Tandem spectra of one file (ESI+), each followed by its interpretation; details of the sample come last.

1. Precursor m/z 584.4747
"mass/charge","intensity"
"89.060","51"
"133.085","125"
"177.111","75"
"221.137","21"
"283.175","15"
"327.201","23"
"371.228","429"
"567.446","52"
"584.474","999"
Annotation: Tentatively CCCCCCCCCCCCCCOCCOCCOCCOCCOCCOCCOCCOCCO or a related isomer (C30H62O9, [M+NH4]+). Class: Organooxygen compounds. Estimated probability 0.51. RT 138 s.
Candidates for C30H62O9 [M+NH4]+, with the chance of each: CCCCCCCCCCCCCCOCCOCCOCCOCCOCCOCCOCCOCCO: 39%; CCCCCCCCCCCCC(C)OCCOCCOCCOCCOCCOCCOCCOCCO (in silico): 5%; not listed: 56%
Assigned peaks: 584.474 C30H66NO9+ (precursor); 567.446 C30H63O9+; 371.228 C16H35O9+; 327.201 C14H31O8+; 221.137 C10H21O5+; 177.111 C8H17O4+; 133.085 C6H13O3+; 89.060 C4H9O2+

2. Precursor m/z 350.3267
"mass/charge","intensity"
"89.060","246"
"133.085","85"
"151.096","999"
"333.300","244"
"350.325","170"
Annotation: Tentatively 2-[2-(2-tridecoxyethoxy)ethoxy]ethanol, CCCCCCCCCCCCCOCCOCCOCCO or a related isomer (C19H40O4, [M+NH4]+). Class: Organooxygen compounds. Estimated probability 0.51. RT 137 s.
Candidates for C19H40O4 [M+NH4]+, with the chance of each: 2-[2-(2-tridecoxyethoxy)ethoxy]ethanol, CCCCCCCCCCCCCOCCOCCOCCO: 51%; not listed: 49%
Assigned peaks: 350.325 C19H44NO4+ (precursor); 333.300 C19H41O4+; 151.096 C6H15O4+

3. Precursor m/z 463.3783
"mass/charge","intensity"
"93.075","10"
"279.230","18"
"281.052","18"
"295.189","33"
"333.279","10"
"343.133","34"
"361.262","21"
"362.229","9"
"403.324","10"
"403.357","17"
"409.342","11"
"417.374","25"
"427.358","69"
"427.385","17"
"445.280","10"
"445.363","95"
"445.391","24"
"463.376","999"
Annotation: Ion formula probably C29H51O4+. RT 137 s.

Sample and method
Run type: pooled QC
Dataset: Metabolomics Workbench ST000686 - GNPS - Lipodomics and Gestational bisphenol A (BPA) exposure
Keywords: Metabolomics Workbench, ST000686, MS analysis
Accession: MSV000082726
